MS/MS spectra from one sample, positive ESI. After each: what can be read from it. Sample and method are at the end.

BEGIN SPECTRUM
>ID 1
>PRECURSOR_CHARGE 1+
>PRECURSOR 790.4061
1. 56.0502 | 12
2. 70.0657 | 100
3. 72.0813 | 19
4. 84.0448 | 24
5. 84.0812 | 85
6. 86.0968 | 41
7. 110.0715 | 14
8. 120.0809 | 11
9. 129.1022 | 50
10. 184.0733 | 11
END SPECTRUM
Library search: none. No confident formula. Low-mass fragments fit 86.0968 C5H12N+, 84.0812 C5H10N+, 70.0657 C4H8N+. Observed at 368 s.

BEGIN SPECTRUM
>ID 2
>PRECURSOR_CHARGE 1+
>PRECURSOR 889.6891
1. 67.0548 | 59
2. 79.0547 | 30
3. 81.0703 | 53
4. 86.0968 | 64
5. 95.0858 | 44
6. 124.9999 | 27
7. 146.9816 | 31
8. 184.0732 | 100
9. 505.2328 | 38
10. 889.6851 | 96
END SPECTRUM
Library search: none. No confident formula. Low-mass fragments fit 86.0968 C5H12N+, 81.0703 C6H9+, 67.0548 C5H7+. Observed at 295 s.

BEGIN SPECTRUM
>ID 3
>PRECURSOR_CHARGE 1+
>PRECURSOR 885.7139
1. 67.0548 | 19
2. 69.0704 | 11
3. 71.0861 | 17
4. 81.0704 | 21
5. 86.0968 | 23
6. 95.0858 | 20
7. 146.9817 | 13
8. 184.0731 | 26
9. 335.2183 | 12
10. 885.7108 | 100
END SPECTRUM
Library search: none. No confident formula. Low-mass fragments fit 95.0858 C7H11+, 86.0968 C5H12N+, 81.0704 C6H9+. Observed at 296 s.

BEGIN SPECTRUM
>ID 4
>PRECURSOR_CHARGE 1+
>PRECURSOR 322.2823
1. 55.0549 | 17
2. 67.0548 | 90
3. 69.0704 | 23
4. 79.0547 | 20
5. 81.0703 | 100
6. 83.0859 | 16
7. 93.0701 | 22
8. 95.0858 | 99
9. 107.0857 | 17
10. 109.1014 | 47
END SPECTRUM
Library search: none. No confident formula. Low-mass fragments fit 95.0858 C7H11+, 81.0703 C6H9+, 67.0548 C5H7+. Observed at 450 s.

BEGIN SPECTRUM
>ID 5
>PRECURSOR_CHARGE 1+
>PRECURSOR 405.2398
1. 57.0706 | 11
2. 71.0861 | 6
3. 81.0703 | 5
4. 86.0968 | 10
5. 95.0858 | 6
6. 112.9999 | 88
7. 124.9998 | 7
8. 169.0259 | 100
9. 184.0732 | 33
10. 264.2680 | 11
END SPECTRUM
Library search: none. No confident formula. Low-mass fragments fit 86.0968 C5H12N+, 71.0861 C5H11+, 57.0706 C4H9+. Observed at 201 s.

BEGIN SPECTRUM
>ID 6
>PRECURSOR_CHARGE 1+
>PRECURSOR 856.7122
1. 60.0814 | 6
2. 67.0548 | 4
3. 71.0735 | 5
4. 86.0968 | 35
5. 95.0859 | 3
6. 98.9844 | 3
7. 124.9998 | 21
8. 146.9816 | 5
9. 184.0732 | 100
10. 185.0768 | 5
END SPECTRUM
Fragments: 184.0732 C5H15NO4P+, 124.9998 C2H6O4P+, 86.0968 C5H12N+, 67.0548 C5H7+, 60.0814 C3H10N+. C50H99NO7P+; most likely C50H98NO7P as [M+H]+. No structure assigned. Likely class: Glycerophospholipids. Observed at 284 s.

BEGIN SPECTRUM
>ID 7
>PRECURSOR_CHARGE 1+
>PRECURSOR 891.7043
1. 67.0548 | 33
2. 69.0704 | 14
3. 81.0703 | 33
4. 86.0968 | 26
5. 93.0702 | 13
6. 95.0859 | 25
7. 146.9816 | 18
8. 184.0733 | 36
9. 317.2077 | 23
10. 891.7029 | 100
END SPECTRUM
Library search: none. No confident formula. Low-mass fragments fit 86.0968 C5H12N+, 81.0703 C6H9+, 67.0548 C5H7+. Observed at 326 s.

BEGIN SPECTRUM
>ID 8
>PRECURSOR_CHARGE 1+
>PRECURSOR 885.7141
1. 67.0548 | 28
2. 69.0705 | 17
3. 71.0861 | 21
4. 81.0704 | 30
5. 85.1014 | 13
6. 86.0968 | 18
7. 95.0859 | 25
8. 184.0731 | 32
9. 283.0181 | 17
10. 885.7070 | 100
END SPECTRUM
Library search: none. No confident formula. Low-mass fragments fit 95.0859 C7H11+, 81.0704 C6H9+, 67.0548 C5H7+. Observed at 318 s.

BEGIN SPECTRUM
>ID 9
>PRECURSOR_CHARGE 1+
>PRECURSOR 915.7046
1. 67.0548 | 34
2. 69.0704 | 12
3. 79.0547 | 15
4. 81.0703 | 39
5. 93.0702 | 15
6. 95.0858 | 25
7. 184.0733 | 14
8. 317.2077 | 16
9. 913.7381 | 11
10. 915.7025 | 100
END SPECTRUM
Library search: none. No confident formula. Low-mass fragments fit 95.0858 C7H11+, 81.0703 C6H9+, 67.0548 C5H7+. Observed at 292 s.

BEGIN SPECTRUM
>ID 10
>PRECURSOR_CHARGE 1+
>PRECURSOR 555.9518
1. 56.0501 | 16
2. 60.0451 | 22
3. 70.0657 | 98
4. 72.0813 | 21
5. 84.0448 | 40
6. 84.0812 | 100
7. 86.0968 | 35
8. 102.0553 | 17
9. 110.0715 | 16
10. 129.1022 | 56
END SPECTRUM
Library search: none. No confident formula. Low-mass fragments fit 84.0812 C5H10N+, 84.0448 C4H6NO+, 70.0657 C4H8N+. Observed at 373 s.

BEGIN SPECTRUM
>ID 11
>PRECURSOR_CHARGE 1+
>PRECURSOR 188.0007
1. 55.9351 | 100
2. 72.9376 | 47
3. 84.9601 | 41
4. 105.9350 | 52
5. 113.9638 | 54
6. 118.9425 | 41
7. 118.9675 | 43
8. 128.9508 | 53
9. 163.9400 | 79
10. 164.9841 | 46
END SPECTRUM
Reads as inorganic or metal-containing ion. Observed at 423 s.

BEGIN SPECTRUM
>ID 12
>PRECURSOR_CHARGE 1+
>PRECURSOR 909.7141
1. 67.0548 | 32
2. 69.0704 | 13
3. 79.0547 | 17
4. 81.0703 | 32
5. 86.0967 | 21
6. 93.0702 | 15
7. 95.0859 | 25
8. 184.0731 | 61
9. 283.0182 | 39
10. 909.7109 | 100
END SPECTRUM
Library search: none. No confident formula. Low-mass fragments fit 95.0859 C7H11+, 81.0703 C6H9+, 67.0548 C5H7+. Observed at 262 s.

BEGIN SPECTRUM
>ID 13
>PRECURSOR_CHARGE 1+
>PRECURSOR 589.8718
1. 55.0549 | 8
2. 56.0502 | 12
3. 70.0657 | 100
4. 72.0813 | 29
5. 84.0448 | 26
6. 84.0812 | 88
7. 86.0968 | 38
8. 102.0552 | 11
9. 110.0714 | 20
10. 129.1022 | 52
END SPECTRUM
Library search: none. No confident formula. Low-mass fragments fit 86.0968 C5H12N+, 84.0812 C5H10N+, 70.0657 C4H8N+. Observed at 367 s.

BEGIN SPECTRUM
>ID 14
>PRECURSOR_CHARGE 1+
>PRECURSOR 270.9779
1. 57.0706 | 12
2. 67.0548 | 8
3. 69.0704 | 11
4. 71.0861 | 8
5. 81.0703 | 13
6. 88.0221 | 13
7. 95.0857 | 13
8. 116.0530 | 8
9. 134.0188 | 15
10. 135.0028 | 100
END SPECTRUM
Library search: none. No confident formula. Low-mass fragments fit 69.0704 C5H9+, 67.0548 C5H7+, 57.0706 C4H9+. Observed at 342 s.

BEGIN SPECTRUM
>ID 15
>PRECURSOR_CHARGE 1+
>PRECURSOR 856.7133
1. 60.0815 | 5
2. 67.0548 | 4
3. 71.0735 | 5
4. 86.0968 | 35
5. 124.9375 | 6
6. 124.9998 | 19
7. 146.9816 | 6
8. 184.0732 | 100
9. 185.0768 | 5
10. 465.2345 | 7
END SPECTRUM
Assigned ions: 184.0732 C5H15NO4P+, 124.9998 C2H6O4P+, 86.0968 C5H12N+. C50H99NO7P+; most likely C50H98NO7P as [M+H]+. No structure assigned. Observed at 331 s.

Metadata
Organism or sample type: Mus musculus
Acquired on: Q Exactive Plus
Study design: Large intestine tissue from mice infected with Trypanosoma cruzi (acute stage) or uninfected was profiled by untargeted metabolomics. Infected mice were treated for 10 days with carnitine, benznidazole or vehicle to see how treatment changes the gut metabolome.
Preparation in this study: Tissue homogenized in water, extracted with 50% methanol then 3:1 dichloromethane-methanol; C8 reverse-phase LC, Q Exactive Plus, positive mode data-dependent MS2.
Material: large intestine tissue
Health: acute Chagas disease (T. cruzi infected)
Intestine segment position: C
Time: 10 days of treatment
Treatment: benznidazole
Title: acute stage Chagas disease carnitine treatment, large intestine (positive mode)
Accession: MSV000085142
